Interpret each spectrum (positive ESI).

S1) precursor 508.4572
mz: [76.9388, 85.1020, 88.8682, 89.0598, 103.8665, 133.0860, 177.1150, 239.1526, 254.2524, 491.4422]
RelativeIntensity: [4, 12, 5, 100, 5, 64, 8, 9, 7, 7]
label: [null, "C6H13+", null, null, null, null, null, null, null, null]
Result: [M+NH4]+ of C28H58O6; a weak lead is 2-[2-[2-[2-(2-octadecoxyethoxy)ethoxy]ethoxy]ethoxy]ethanol, CCCCCCCCCCCCCCCCCCOCCOCCOCCOCCOCCO or something close to it. Class: Organooxygen compounds. Elutes at 6.3 min.
Candidates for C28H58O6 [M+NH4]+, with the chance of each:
  2-[2-[2-[2-(2-octadecoxyethoxy)ethoxy]ethoxy]ethoxy]ethanol, CCCCCCCCCCCCCCCCCCOCCOCCOCCOCCOCCO, p=0.57
  none of these, p=0.43

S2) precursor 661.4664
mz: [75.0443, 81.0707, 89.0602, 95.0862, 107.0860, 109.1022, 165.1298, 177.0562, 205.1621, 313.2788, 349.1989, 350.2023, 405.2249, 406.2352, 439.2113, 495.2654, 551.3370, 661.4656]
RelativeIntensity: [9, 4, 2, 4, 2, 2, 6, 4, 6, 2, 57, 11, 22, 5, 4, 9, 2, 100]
label: ["C3H7O2+", "C6H9+", null, "C7H11+", null, null, null, null, null, null, "C18H30NaO5+", null, "C21H34NaO6+", null, null, null, null, "C37H66NaO8+ precursor"]
Result: Best ion formula, uncertain: C37H66NaO8+. Elutes at 6.3 min.
Candidates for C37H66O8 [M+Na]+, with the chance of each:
  CCCCCCCCCCCCCCCC(=O)OCC(O)COC(=O)CC=CCC1C(O)CC(O)C1C=CC(O)CCCCC, p=0.23
  CCCCCC(O)C=CC1C(O)CC(O)C1CC=CCC(=O)OCC(O)COC(=O)CCCCCCCCCCCCC(C)C, p=0.13
  none of these, p=0.64

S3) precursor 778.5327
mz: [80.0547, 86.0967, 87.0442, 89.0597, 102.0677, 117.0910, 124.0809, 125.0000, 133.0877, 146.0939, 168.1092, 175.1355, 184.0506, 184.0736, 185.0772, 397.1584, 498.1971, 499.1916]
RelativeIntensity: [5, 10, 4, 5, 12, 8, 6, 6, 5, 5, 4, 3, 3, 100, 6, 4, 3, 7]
label: [null, "C5H12N+", "C4H7O2+", null, null, "C6H13O2+", null, null, null, "C8H13NNa+", null, null, null, null, null, null, null, null]
Result: Best ion formula, uncertain: C42H78NNaO8P+. Another ion of the same compound would help confirm this. Elutes at 6.2 min.

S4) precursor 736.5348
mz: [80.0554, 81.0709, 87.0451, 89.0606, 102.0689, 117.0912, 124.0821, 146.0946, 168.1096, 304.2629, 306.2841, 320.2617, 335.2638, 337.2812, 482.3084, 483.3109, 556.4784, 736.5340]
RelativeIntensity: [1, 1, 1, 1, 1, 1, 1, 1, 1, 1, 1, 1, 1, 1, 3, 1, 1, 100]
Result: Ion formula C40H75NNaO9+; adduct and structure open. A better scan would help confirm this. Elutes at 6.3 min.

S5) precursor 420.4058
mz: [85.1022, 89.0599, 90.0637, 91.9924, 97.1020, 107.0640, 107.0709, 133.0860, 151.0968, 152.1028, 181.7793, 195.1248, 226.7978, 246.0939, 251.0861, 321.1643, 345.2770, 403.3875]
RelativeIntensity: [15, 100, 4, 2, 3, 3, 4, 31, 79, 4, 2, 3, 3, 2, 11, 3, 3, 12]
label: ["C6H13+", null, null, null, null, null, "C4H11O3+", null, "C6H15O4+", null, null, null, null, null, null, null, null, null]
Result: [M+NH4]+ of C24H50O4; a weak lead is 2-[2-(2-octadecoxyethoxy)ethoxy]ethanol, CCCCCCCCCCCCCCCCCCOCCOCCOCCO or something close to it. Class: Organooxygen compounds. Elutes at 6.3 min.
Candidates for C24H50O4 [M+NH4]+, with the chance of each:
  2-[2-(2-octadecoxyethoxy)ethoxy]ethanol, CCCCCCCCCCCCCCCCCCOCCOCCOCCO, p=0.64
  CC(C)CCCCCCCCCCCCCCCOCCOCCOCCO (in silico), p=0.03
  none of these, p=0.33

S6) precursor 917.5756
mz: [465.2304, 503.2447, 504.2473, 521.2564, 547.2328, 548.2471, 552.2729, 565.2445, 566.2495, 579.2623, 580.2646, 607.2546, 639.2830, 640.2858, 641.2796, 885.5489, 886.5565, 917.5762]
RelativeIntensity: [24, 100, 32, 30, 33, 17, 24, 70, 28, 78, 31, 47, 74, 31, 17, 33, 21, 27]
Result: Precursor loses CH4O to 885.5489. Elutes at 6.1 min.

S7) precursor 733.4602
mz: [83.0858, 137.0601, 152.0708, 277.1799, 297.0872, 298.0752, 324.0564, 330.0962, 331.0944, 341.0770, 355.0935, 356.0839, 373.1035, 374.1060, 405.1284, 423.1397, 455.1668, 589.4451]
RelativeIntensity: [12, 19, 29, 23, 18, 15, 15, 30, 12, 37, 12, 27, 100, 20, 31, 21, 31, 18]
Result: Low-mass fragments fit 152.0708 C8H10NO2+, 83.0858 C6H11+. Elutes at 6.2 min.

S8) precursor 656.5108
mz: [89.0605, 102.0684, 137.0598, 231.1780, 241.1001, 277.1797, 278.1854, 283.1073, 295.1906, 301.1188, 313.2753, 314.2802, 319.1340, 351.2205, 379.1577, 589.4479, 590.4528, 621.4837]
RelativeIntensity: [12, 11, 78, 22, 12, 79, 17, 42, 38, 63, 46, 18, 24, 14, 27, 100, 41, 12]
label: [null, null, "C8H9O2+", null, "C19H13+", "C17H25O3+", null, null, "C17H27O4+", null, "C19H37O3+", null, null, "C23H29NO2+•", null, "C36H61O6+ loss of CH9NO2", null, null]
Result: Likely formula C37H66O8 ([M+NH4]+, ion C37H70NO8+). Elutes at 6.3 min.

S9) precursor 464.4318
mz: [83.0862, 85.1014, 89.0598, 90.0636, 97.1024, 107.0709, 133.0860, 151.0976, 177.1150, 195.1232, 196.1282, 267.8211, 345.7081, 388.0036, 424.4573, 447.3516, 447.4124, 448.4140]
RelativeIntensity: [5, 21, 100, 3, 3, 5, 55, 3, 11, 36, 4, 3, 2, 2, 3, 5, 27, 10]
label: ["C6H11+", "C6H13+", null, null, null, "C4H11O3+", null, null, null, "C8H19O5+", null, null, null, null, null, null, null, null]
Result: [M+NH4]+ of C26H54O5; a weak lead is 2-[2-[2-(2-octadecoxyethoxy)ethoxy]ethoxy]ethanol, CCCCCCCCCCCCCCCCCCOCCOCCOCCOCCO or something close to it. Class: Organooxygen compounds. Elutes at 6.3 min.
Candidates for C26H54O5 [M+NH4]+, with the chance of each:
  2-[2-[2-(2-octadecoxyethoxy)ethoxy]ethoxy]ethanol, CCCCCCCCCCCCCCCCCCOCCOCCOCCOCCO, p=0.69
  none of these, p=0.31

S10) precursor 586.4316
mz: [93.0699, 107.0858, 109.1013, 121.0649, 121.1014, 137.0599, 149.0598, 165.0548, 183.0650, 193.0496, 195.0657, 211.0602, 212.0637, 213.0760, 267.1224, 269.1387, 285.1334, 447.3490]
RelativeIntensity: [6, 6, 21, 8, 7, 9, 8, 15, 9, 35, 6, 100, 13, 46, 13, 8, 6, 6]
label: ["C7H9+", "C8H11+", "C8H13+", "C8H9O+", "C9H13+", "C8H9O2+", "C9H9O2+", "C9H9O3+", "C9H11O4+", "C10H9O4+", "C10H11O4+", "C10H11O5+", null, "C10H13O5+", "C14H19O5+", "C14H21O5+", "C14H21O6+", null]
Result: Likely formula C32H56O8 ([M+NH4]+, ion C32H60NO8+). Elutes at 6.1 min.

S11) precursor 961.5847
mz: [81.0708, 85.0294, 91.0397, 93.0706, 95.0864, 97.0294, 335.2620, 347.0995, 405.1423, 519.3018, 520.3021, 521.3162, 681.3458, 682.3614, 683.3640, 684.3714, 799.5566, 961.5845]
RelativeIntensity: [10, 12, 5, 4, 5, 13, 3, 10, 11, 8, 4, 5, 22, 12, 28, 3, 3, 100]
label: ["C6H9+", "C4H5O2+", "C3H7O3+", "C7H9+", "C7H11+", "C5H5O2+", "C24H33N+•", "C17H17NO7+•", "C20H23NO8+•", null, null, null, "C30H53N2O15+", "C31H56NO15+", "C35H55O13+", null, null, "C48H85N2O17+ precursor"]
Result: Best ion formula, uncertain: C48H85N2O17+. A better scan would help confirm this. Elutes at 6.3 min.

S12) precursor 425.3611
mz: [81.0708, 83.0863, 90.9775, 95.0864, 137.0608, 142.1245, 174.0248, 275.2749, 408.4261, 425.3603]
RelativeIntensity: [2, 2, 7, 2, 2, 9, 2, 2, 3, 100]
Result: Ion formula C24H50NaO4+; adduct and structure open. Another ion of the same compound would help confirm this. Elutes at 6.3 min.

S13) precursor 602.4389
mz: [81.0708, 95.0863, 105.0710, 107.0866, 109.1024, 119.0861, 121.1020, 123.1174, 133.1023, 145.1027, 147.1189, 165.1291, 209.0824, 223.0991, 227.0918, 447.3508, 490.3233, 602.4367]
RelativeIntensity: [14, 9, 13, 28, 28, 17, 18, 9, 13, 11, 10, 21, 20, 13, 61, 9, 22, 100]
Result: Low-mass fragments fit 123.1174 C9H15+, 121.1020 C9H13+, 119.0861 C9H11+, 95.0863 C7H11+. Elutes at 6.2 min.

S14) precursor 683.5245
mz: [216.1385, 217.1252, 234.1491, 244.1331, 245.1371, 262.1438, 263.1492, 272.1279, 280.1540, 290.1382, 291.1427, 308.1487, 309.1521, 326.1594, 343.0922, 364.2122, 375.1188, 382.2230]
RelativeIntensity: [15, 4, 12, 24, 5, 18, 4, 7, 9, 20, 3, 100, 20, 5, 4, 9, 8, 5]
label: ["C14H18NO+", null, "C14H20NO2+", "C15H18NO2+", null, "C15H20NO3+", null, "C16H18NO3+", "C15H22NO4+", "C16H20NO4+", null, "C16H22NO5+", null, "C16H24NO6+", null, "C20H30NO5+", null, "C20H32NO6+"]
Result: Best ion formula, uncertain: C38H71N2O8+. Elutes at 6.1 min.

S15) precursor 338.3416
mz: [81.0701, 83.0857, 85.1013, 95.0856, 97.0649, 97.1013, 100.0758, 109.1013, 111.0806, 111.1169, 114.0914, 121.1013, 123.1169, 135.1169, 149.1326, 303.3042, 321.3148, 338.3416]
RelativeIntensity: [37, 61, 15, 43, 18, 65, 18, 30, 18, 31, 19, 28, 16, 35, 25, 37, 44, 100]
label: ["C6H9+", "C6H11+", "C6H13+", "C7H11+", "C6H9O+", "C7H13+", "C5H10NO+", "C8H13+", "C7H11O+", "C8H15+", "C6H12NO+", "C9H13+", "C9H15+", "C10H15+", "C11H17+ loss of C11H27NO", "C22H39+ loss of H2O + NH3", "C22H41O+ loss of NH3", "C22H44NO+ precursor"]
Result: Likely formula C22H43NO ([M+H]+, ion C22H44NO+). Elutes at 6.2 min.

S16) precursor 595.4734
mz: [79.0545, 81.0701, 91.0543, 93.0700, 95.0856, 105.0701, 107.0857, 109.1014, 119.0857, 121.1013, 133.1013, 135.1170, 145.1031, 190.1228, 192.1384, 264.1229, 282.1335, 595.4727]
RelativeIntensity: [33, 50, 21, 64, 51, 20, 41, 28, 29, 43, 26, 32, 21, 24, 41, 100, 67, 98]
label: ["C6H7+", "C6H9+", "C7H7+", "C7H9+", "C7H11+", "C8H9+", "C8H11+", "C8H13+", "C9H11+", "C9H13+", "C10H13+", "C10H15+", null, null, null, null, null, "C39H63O4+ precursor"]
Result: Best ion formula, uncertain: C39H63O4+. Another ion of the same compound would help confirm this. Elutes at 6.2 min.

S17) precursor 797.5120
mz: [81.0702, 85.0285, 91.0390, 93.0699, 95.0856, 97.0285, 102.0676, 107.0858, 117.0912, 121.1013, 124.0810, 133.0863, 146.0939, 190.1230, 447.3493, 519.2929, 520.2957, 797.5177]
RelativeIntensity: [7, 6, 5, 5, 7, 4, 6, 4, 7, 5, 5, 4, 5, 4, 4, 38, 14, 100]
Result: Low-mass fragments fit 133.0863 C6H13O3+, 121.1013 C9H13+, 117.0912 C6H13O2+, 107.0858 C8H11+, 97.0285 C5H5O2+, 95.0856 C7H11+, 93.0699 C7H9+, 91.0390 C3H7O3+, 85.0285 C4H5O2+, 81.0702 C6H9+. Elutes at 6.2 min.

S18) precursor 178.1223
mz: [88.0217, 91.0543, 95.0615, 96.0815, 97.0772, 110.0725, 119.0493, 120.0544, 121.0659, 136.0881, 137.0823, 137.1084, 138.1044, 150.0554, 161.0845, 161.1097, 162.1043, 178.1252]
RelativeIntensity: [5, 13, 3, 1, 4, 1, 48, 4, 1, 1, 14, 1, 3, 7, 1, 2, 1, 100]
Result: Precursor loses C3H9N to 119.0493. Low-mass fragments fit 137.0823 C6H9N4+, 91.0543 C7H7+. Candidate ion formulas, none certain: C11H16NO+, score 0.36. Elutes at 6.2 min.

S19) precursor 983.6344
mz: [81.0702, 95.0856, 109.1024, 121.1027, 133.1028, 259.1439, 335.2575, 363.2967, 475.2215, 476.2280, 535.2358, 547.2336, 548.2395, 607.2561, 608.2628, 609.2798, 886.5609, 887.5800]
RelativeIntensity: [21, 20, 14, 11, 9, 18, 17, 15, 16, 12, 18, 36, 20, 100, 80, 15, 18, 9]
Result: Low-mass fragments fit 95.0856 C7H11+, 81.0702 C6H9+. Elutes at 6.2 min.

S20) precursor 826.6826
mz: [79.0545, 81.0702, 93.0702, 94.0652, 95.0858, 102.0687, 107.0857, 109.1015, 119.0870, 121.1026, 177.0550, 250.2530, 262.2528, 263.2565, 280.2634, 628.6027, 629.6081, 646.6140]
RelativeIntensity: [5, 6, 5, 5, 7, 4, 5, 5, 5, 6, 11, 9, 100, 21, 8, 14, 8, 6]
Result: Low-mass fragments fit 107.0857 C8H11+, 95.0858 C7H11+, 81.0702 C6H9+. Elutes at 6.1 min.

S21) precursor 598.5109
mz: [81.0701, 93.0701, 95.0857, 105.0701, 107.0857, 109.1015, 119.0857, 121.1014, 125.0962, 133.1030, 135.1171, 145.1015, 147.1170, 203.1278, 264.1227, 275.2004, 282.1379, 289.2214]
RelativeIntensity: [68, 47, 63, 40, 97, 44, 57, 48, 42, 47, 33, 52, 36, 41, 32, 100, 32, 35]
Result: Low-mass fragments fit 147.1170 C11H15+, 145.1015 C11H13+, 135.1171 C10H15+, 125.0962 C8H13O+, 121.1014 C9H13+, 119.0857 C9H11+, 109.1015 C8H13+, 107.0857 C8H11+, 105.0701 C8H9+, 95.0857 C7H11+, 93.0701 C7H9+, 81.0701 C6H9+. Elutes at 6.2 min.

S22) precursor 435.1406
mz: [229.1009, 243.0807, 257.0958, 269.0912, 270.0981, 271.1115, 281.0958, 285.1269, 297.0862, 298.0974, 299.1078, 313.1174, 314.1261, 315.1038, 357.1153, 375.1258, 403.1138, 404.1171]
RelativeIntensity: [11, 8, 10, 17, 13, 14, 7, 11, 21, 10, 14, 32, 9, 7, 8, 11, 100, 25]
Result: Precursor loses CH4O to 403.1138. Candidate ion formulas, none certain: C21H27N2O4S2+, score 0.13. Elutes at 6.1 min.

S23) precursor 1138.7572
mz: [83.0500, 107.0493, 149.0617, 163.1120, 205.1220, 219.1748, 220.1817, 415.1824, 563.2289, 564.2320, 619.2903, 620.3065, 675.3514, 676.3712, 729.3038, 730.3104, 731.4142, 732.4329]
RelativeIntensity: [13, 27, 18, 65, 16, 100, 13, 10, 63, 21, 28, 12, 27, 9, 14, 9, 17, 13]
label: ["C5H7O+", "C7H7O+", null, "C11H15O+", "C13H17O2+", "C15H23O+", "C15H24O+•", "C16H31O12+", null, null, null, null, "C40H51O9+", "C36H54NO11+", null, null, "C44H59O9+", "C40H62NO11+"]
Result: Best ion formula, uncertain: C69H104NO12+. Elutes at 6.3 min.
Candidates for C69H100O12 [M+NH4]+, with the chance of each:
  CC(C)(C)c1cc(CCC(=O)OC(OC(=O)CCc2cc(C(C)(C)C)c(O)c(C(C)(C)C)c2)(OC(=O)CCc2cc(C(C)(C)C)c(O)c(C(C)(C)C)c2)OC(=O)CCc2cc(C(C)(C)C)c(O)c(C(C)(C)C)c2)cc(C(C)(C)C)c1O, p=0.11
  CC(C)(C)c1cc(CCC(=O)OCC(COC(=O)CCc2cc(C(C)(C)C)c(O)c(C(C)(C)C)c2)(COC(=O)CCc2cc(C(C)(C)C)c(O)c(C(C)(C)C)c2)COC(=O)CCc2cc(C(C)(C)C)c(O)c(C(C)(C)C)c2)ccc1O, p=0.09
  none of these, p=0.80

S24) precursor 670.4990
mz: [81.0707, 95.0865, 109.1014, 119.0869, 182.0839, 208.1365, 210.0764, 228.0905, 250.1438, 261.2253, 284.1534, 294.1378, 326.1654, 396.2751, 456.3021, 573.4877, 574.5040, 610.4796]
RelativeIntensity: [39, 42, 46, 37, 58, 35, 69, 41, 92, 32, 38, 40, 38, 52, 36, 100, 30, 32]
label: ["C6H9+", "C7H11+", "C8H13+", null, null, null, "C10H12NO4+", null, "C14H20NO3+", null, null, null, null, "C22H38NO5+", null, null, null, "C37H65NNaO4+ loss of C2H4O2"]
Result: Best ion formula, uncertain: C39H69NNaO6+. Another ion of the same compound would help confirm this. Elutes at 6.1 min.

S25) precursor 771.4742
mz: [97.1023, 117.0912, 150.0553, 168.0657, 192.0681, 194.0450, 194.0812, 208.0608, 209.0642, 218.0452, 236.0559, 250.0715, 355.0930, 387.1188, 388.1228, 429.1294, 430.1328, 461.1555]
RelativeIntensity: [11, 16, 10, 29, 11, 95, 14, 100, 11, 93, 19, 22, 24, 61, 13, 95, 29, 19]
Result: Low-mass fragments fit 168.0657 C8H10NO3+, 117.0912 C6H13O2+. Elutes at 6.2 min.

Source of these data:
Organism: Zea mays with Bacillus subtilis
Mass spectrometer: Q-Exactive
Preparation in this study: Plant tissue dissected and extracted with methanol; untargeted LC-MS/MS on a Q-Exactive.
Material: corn plant tissue
Extract: methanol
Treatment: Bacillus subtilis inoculation
Study: Corn-Bacillus Interaction V
Accession: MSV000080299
